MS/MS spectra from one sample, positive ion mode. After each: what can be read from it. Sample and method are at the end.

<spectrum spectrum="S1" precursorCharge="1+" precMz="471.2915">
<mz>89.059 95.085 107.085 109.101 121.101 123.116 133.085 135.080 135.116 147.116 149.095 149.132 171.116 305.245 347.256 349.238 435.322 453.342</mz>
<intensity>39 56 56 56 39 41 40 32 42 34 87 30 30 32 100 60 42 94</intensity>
<ann>"C4H9O2+" "C7H11+" "C8H11+" "C8H13+" "C9H13+" "C9H15+" "C6H13O3+" "C9H11O+" "C10H15+" "C11H15+" "C10H13O+" "C11H17+" "C13H15+" "C20H33O2+" "C22H35O3+" "" "" ""</ann>
</spectrum>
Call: Tentatively CCCCCCCCCCCC(=O)OCCOCCOCCOCCOCCC(=O)O or a related isomer (C23H44O8, [M+Na]+). Another ion of the same compound would help confirm this. tR 10.2 min.

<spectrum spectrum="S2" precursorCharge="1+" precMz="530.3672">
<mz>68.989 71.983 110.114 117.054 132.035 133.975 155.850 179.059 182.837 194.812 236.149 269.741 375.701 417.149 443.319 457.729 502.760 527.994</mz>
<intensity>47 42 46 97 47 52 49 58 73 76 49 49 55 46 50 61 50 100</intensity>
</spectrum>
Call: Best ion formula, uncertain: C28H52NO8+. A better scan would help confirm this. tR 10.3 min.

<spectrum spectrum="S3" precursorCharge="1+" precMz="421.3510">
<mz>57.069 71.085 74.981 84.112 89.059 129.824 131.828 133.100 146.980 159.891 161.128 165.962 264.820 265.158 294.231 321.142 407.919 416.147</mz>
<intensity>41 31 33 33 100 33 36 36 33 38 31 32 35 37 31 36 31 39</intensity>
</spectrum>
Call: The ion is C23H49O6+. A better scan would help confirm this. tR 10.4 min.

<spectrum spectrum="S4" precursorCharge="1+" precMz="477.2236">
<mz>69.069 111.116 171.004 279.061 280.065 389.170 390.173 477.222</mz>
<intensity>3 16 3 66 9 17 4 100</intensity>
<ann>"C5H9+" "C8H15+" "" "C15H12NaO4+" "" "C23H26NaO4+" "" "precursor"</ann>
</spectrum>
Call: Tentatively CC(C)C(=O)OCC(C)(C)C(OC(=O)c1ccccc1C(=O)OCc1ccccc1)C(C)C or a related isomer (C27H34O6, [M+Na]+). Class: Benzene and substituted derivatives. tR 10.4 min.
Possible structures for C27H34O6 [M+Na]+ (probability): 56% CC(C)C(=O)OCC(C)(C)C(OC(=O)c1ccccc1C(=O)OCc1ccccc1)C(C)C | 8% CCCC(=O)OCC(C)(C)C(OC(=O)c1ccccc1C(=O)OCc1ccccc1)C(C)C | 3% CC(C)C(=O)OC(C(C)C)C(C)(C)COC(=O)c1ccccc1C(=O)OCc1ccccc1 (in silico) | 33% other

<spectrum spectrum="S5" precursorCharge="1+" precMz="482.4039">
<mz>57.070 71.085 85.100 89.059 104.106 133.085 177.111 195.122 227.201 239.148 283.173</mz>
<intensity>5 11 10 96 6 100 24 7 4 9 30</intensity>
<ann>"C4H9+" "C5H11+" "C6H13+" "" "" "" "" "C8H19O5+" "" "C10H23O6+" "C12H27O7+"</ann>
</spectrum>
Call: C25H56NO7+; most likely C25H52O7 as [M+NH4]+. No structure assigned. Class: Organooxygen compounds. tR 10.4 min.
Possible structures for C25H52O7 [M+NH4]+ (probability): 27% CCCCCCCCCCCCCOCCOCCOCCOCCOCCOCCO | 8% CCCCCCCCCCCC(C)OCCOCCOCCOCCOCCOCCO (in silico) | 65% other

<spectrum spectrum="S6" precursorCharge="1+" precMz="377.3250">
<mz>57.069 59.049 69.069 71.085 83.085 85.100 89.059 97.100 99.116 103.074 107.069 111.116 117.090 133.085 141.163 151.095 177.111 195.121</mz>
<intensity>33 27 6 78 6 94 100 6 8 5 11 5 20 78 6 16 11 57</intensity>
<ann>"C4H9+" "C3H7O+" "C5H9+" "C5H11+" "C6H11+" "C6H13+" "" "C7H13+" "C7H15+" "C5H11O2+" "C4H11O3+" "C8H15+" "C6H13O2+" "" "C10H21+" "C6H15O4+" "" "C8H19O5+"</ann>
</spectrum>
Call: Tentatively 2-[2-[2-(2-tridecoxyethoxy)ethoxy]ethoxy]ethanol, CCCCCCCCCCCCCOCCOCCOCCOCCO or a related isomer (C21H44O5, [M+H]+). Class: Organooxygen compounds. tR 10.4 min.
Possible structures for C21H44O5 [M+H]+ (probability): 35% 2-[2-[2-(2-tridecoxyethoxy)ethoxy]ethoxy]ethanol, CCCCCCCCCCCCCOCCOCCOCCOCCO | 65% other

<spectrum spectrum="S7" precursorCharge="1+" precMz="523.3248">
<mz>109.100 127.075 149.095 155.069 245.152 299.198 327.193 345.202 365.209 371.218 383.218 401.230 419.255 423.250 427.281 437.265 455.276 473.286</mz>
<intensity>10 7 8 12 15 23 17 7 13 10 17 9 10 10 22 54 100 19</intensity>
<ann>"C8H13+" "C7H11O2+" "C10H13O+" "C8H11O3+" "C16H21O2+" "C20H27O2+" "" "" "" "" "" "" "C28H35O3+" "C27H35O4+" "C27H39O4+" "C28H37O4+" "C28H39O5+" "C28H41O6+"</ann>
</spectrum>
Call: C29H47O8+; most likely C29H46O8 as [M+H]+. No structure assigned. tR 10.5 min.

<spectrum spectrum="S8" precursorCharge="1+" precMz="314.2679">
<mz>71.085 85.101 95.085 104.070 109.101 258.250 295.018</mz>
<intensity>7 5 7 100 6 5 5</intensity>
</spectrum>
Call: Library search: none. Tentative formulas, best first: C18H36NO3+ (score 0.91, explains 58%). If right, neutral C18H35NO3, [M+H]+. Under C18H36NO3+: assigned ions: 109.101 C8H13+, 104.070 C4H10NO2+, 95.085 C7H11+, 85.101 C6H13+, 71.085 C5H11+. tR 10.5 min.

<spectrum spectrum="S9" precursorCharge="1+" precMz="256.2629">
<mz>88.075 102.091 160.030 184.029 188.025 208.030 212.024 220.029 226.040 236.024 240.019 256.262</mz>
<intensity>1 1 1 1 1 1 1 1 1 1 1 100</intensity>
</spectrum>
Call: Best ion formula, uncertain: C16H34NO+. A better scan would help confirm this. tR 10.5 min.

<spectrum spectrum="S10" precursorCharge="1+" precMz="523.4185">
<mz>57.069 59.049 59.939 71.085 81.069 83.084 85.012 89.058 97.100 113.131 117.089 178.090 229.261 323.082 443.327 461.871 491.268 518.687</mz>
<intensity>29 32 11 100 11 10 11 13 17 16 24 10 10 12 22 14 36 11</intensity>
<ann>"C4H9+" "C3H7O+" "" "C5H11+" "C6H9+" "C6H11+" "" "" "C7H13+" "C8H17+" "C6H13O2+" "" "" "" "" "" "" ""</ann>
</spectrum>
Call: Best ion formula, uncertain: C28H59O8+. tR 10.5 min.
Possible structures for C28H58O8 [M+H]+ (probability): 20% CCCCCCCCCCCCCCOCCOCCOCCOCCOCCOCCOCCO | 80% other

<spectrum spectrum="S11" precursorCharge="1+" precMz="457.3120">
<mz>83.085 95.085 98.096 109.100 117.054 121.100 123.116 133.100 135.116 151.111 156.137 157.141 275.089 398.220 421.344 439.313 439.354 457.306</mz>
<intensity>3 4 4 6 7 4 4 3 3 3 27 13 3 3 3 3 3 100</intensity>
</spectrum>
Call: The ion is C23H46NaO7+. Another ion of the same compound would help confirm this. tR 10.6 min.

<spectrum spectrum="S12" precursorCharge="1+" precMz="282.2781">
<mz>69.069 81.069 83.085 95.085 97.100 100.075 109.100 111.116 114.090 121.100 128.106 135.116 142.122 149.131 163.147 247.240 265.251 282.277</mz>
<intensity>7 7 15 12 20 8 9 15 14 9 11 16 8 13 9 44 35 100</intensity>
<ann>"C5H9+" "C6H9+" "C6H11+" "C7H11+" "C7H13+" "C5H10NO+" "C8H13+" "C8H15+" "C6H12NO+" "C9H13+" "C7H14NO+" "C10H15+" "C8H16NO+" "C11H17+" "" "C18H31+" "C18H33O+" "precursor"</ann>
</spectrum>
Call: Tentatively the lipid FA 18:1 amide (C18H35NO, [M+H]+). tR 10.6 min.

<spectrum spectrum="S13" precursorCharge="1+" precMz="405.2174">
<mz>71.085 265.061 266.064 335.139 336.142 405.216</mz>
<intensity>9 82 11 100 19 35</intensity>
<ann>"C5H11+" "C13H14O4P+" "" "C18H24O4P+" "" "precursor"</ann>
</spectrum>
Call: C23H34O4P+; most likely C23H33O4P as [M+H]+. No structure assigned. Class: Organic phosphoric acids and derivatives. tR 10.6 min.
Possible structures for C23H33O4P [M+H]+ (probability): 17% CCC(C)(C)c1ccc(OP(=O)(OC)Oc2ccc(C(C)(C)CC)cc2)cc1 (in silico) | 83% other

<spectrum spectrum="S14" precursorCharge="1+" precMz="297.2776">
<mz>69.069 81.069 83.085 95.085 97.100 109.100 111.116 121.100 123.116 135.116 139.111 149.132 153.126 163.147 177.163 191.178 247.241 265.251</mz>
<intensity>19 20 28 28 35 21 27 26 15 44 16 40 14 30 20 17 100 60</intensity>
<ann>"C5H9+" "C6H9+" "C6H11+" "C7H11+" "C7H13+" "C8H13+" "C8H15+" "C9H13+" "C9H15+" "C10H15+" "C9H15O+" "C11H17+" "C10H17O+" "C12H19+" "" "" "C18H31+" "C18H33O+"</ann>
</spectrum>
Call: C19H37O2+; most likely C19H36O2 as [M+H]+. No structure assigned. Class: Fatty Acyls. tR 10.6 min.

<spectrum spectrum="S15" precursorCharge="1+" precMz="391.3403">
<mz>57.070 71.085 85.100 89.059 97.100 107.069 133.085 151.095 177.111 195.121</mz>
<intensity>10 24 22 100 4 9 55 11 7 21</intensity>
<ann>"C4H9+" "C5H11+" "C6H13+" "" "C7H13+" "C4H11O3+" "" "C6H15O4+" "" "C8H19O5+"</ann>
</spectrum>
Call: Tentatively 2-[2-[2-(2-tetradecoxyethoxy)ethoxy]ethoxy]ethanol, CCCCCCCCCCCCCCOCCOCCOCCOCCO or a related isomer (C22H46O5, [M+H]+). Class: Organooxygen compounds. tR 10.7 min.
Possible structures for C22H46O5 [M+H]+ (probability): 63% 2-[2-[2-(2-tetradecoxyethoxy)ethoxy]ethoxy]ethanol, CCCCCCCCCCCCCCOCCOCCOCCOCCO | 37% other

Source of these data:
Source given for the study: environmental samples
Instrument: LTQ Orbitrap Elite
Material: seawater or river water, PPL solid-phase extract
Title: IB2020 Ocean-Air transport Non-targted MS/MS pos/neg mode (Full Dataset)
Tags: Non-targted MS/MS, DOM, Aerosols, Anthropogenic pollution
